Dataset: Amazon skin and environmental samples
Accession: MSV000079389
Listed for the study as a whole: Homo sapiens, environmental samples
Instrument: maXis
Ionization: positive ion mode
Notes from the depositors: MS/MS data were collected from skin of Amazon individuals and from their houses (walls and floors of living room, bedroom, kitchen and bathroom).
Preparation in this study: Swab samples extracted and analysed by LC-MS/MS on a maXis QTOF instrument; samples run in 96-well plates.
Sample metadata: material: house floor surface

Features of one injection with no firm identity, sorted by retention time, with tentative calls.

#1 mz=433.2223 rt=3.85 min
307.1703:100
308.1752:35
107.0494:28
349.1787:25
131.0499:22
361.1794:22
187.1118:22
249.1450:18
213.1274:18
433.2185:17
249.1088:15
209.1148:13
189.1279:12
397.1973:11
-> C24H33O7+; most likely C24H32O7 as [M+H]+. No structure assigned. This scan alone may not settle the call. Confidence 0.92.
Peaks:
  433.2185 C24H33O7+ (precursor)
  361.1794 C24H25O3+ (H8O4 lost)
  349.1787 C23H25O3+ (CH8O4 lost)
  307.1703 C21H23O2+
  213.1274 C15H17O+
  189.1279 C13H17O+
  187.1118 C13H15O+
  131.0499 C9H7O+
  107.0494 C7H7O+

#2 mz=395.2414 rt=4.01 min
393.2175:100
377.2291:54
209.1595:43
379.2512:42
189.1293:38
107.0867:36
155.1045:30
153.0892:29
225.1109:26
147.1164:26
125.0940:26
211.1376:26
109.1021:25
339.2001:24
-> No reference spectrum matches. Formula: undetermined. Losses from the precursor: H2O to 377.2291. By mass alone: 147.1164 C11H15+, 109.1021 C8H13+.

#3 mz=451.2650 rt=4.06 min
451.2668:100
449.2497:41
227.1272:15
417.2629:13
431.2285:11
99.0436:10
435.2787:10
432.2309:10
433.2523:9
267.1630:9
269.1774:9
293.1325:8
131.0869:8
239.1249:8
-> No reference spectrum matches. Formula: undetermined. Losses from the precursor: H2O to 433.2523.

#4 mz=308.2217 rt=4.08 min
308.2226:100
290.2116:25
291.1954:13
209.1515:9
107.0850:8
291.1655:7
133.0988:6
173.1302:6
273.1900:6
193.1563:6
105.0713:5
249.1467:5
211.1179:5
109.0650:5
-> Ion formula C18H30NO3+; adduct and structure open.

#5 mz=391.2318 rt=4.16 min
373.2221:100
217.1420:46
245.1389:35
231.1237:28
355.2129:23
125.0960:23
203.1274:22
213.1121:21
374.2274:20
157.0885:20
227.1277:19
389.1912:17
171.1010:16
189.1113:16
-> Ion formula probably C19H35O8+.
Peaks:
  373.2221 C19H33O7+ (H2O lost)
  355.2129 C19H31O6+ (2 H2O lost)
  245.1389 C12H21O5+
  231.1237 C11H19O5+
  227.1277 C12H19O4+
  213.1121 C11H17O4+
  203.1274 C10H19O4+
  189.1113 C9H17O4+
  171.1010 C9H15O3+
  125.0960 C8H13O+

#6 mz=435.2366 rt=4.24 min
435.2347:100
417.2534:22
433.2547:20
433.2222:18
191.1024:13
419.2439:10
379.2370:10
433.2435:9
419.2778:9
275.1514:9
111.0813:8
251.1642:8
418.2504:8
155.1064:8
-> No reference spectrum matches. Formula: undetermined. By mass alone: 111.0813 C7H11O+.

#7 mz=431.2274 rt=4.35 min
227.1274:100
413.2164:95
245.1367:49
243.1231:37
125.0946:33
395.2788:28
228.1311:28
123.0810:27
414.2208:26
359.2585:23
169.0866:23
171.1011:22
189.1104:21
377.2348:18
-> C21H35O9+; most likely C21H34O9 as [M+H]+. No structure assigned. Confidence 0.81.
Peaks:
  413.2164 C21H33O8+ (H2O lost)
  243.1231 C12H19O5+
  227.1274 C12H19O4+
  171.1011 C9H15O3+
  169.0866 C9H13O3+
  123.0810 C8H11O+

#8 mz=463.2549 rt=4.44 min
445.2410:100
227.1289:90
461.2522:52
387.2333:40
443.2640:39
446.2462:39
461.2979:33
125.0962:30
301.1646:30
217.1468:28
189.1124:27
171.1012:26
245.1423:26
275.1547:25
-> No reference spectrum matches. Formula: undetermined.

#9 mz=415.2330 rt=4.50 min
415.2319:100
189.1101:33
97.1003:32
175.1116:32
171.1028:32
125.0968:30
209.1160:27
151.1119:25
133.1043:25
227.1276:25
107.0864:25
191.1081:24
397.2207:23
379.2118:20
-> Ion formula probably C21H35O8+. Another ion of the same compound would help confirm this. Confidence 0.82.
Peaks:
  415.2319 C21H35O8+ (precursor)
  397.2207 C21H33O7+ (H2O lost)
  379.2118 C21H31O6+ (2 H2O lost)
  227.1276 C12H19O4+
  209.1160 C12H17O3+
  175.1116 C12H15O+
  151.1119 C10H15O+
  125.0968 C8H13O+
  107.0864 C8H11+
  97.1003 C7H13+

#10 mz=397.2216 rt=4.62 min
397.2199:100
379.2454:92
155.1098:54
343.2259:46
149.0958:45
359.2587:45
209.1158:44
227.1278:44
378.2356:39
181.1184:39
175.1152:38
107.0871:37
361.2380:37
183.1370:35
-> Ion formula probably C21H33O7+. This scan alone may not settle the call. Some main peaks are unassigned, so the spectrum may be mixed.

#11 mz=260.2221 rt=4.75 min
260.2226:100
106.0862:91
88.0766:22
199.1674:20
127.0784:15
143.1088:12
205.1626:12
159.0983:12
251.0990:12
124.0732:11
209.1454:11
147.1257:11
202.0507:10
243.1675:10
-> C14H30NO3+; most likely C14H29NO3 as [M+H]+. No structure assigned.

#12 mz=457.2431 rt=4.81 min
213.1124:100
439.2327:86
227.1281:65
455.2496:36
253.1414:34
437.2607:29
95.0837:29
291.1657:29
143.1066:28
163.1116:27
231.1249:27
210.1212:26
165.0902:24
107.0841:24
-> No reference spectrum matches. Tentative formulas, best first: C22H34N4NaO5+ (82% of fragment height). Losses from the precursor: H2O to 439.2327.

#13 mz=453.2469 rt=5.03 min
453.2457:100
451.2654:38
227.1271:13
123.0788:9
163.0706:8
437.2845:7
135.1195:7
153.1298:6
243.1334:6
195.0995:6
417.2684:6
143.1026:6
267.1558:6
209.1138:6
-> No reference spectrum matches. Formula: undetermined. Losses from the precursor: HCl to 417.2684.

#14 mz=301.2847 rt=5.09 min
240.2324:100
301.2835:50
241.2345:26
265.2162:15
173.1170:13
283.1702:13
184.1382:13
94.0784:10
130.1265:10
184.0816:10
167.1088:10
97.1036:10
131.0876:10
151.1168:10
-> Ion formula probably C17H37N2O2+. Confidence 0.60.
Chance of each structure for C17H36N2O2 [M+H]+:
  0.38 lauramidopropyl dimethylamine oxide, CCCCCCCCCCCC(=O)NCCC[N+](C)(C)[O-]
  0.04 N-[3-(2-hydroxyethylamino)propyl]dodecanamide, CCCCCCCCCCCC(=O)NCCCNCCO
  0.58 none of these
Peaks:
  301.2835 C17H37N2O2+ (precursor)
  240.2324 C15H30NO+ (C2H7NO lost)

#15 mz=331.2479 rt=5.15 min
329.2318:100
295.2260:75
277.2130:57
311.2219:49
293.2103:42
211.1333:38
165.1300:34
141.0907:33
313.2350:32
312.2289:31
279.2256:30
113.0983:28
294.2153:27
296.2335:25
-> Ion formula probably C18H35O5+.

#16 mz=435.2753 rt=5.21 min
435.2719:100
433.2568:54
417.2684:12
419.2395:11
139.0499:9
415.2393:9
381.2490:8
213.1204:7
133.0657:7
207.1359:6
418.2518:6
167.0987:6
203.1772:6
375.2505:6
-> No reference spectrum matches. Formula: undetermined. By mass alone: 139.0499 C6H7N2O2+.

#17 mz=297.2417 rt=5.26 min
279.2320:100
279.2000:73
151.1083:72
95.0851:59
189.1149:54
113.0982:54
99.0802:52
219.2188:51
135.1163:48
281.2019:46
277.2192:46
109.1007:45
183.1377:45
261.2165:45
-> Ion formula probably C18H33O3+. Some main peaks are unassigned, so the spectrum may be mixed.

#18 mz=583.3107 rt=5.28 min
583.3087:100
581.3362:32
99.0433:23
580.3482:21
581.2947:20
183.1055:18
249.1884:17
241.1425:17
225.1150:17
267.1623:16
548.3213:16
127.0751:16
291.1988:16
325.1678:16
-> Ion formula probably C28H48NaO11+. Another ion of the same compound would help confirm this.

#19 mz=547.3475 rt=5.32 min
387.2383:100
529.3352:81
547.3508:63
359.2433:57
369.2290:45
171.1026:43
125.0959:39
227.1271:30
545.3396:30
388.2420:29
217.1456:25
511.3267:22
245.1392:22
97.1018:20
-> Ion formula probably C28H51O10+.
Peaks:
  547.3508 C28H51O10+ (precursor)
  529.3352 C28H49O9+ (H2O lost)
  511.3267 C28H47O8+ (2 H2O lost)
  387.2383 C20H35O7+
  369.2290 C20H33O6+
  359.2433 C19H35O6+
  245.1392 C12H21O5+
  227.1271 C12H19O4+
  171.1026 C9H15O3+
  125.0959 C8H13O+
  97.1018 C7H13+

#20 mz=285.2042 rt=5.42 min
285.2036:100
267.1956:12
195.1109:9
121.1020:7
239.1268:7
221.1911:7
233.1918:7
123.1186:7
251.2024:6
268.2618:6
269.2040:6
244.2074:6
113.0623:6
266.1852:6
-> Ion formula probably C14H30NaO4+. Another ion of the same compound would help confirm this.

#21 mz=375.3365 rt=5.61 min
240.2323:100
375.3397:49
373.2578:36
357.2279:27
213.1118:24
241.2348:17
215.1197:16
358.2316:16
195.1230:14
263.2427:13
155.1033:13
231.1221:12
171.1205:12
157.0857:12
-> Ion formula probably C24H43N2O+. This scan alone may not settle the call. Some main peaks are unassigned, so the spectrum may be mixed.

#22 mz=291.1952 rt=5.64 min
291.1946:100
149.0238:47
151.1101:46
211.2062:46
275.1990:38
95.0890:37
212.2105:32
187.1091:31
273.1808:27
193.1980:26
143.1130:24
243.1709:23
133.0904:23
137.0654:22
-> Ion formula probably C18H27O3+. Some main peaks are unassigned, so the spectrum may be mixed.

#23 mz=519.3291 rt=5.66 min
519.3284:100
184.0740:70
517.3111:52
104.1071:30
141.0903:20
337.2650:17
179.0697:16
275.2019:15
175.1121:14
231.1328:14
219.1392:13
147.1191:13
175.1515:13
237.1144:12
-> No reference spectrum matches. Tentative formulas, best first: C25H47N2O9+ (83% of fragment height). By mass alone: 104.1071 C5H14NO+.

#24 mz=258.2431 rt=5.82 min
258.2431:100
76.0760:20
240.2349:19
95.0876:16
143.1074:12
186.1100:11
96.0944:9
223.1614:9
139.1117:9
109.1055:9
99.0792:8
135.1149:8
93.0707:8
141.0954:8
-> C15H32NO2+; most likely C15H31NO2 as [M+H]+. No structure assigned.

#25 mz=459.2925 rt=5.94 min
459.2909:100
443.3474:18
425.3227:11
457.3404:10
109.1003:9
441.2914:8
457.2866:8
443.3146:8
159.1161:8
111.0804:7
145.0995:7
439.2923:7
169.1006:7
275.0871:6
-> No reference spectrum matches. Formula: undetermined. By mass alone: 169.1006 C13H13+, 159.1161 C12H15+.

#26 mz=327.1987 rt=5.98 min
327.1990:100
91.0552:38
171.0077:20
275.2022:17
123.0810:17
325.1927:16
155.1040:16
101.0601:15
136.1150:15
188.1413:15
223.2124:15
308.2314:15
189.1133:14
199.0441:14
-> Ion formula probably C18H31O3S+. This scan alone may not settle the call.

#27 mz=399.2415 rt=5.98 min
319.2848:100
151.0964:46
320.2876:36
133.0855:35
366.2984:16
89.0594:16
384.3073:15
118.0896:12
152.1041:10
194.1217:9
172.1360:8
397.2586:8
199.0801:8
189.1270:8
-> Ion formula probably C18H39O7S+. Class: Organic sulfuric acids and derivatives. Confidence 0.57.
Chance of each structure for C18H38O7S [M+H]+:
  0.45 2-[2-(2-dodecoxyethoxy)ethoxy]ethyl hydrogen sulfate, CCCCCCCCCCCCOCCOCCOCCOS(=O)(=O)O
  0.55 none of these
Peaks:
  319.2848 C18H39O4+ (SO3 lost)
  199.0801 C6H15O7+
  189.1270 C13H17O+
  151.0964 C6H15O4+
  133.0855 C6H13O3+
  89.0594 C4H9O2+

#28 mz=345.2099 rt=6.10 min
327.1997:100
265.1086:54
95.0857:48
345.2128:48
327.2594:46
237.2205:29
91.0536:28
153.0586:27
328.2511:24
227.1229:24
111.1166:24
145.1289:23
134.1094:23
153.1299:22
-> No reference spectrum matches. Formula: undetermined. Losses from the precursor: H2O to 327.1997. By mass alone: 111.1166 C8H15+, 95.0857 C7H11+, 91.0536 C7H7+.

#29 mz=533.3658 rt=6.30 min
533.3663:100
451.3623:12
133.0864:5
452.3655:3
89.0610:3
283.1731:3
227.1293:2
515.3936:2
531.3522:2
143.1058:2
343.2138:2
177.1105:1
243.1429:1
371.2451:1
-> Ion formula probably C26H54NaO9+. Another ion of the same compound would help confirm this. Confidence 0.59.
Peaks:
  533.3663 C26H54NaO9+ (precursor)
  451.3623 C24H51O7+ (C2H3NaO2 lost)
  227.1293 C12H19O4+
  143.1058 C8H15O2+
  133.0864 C6H13O3+
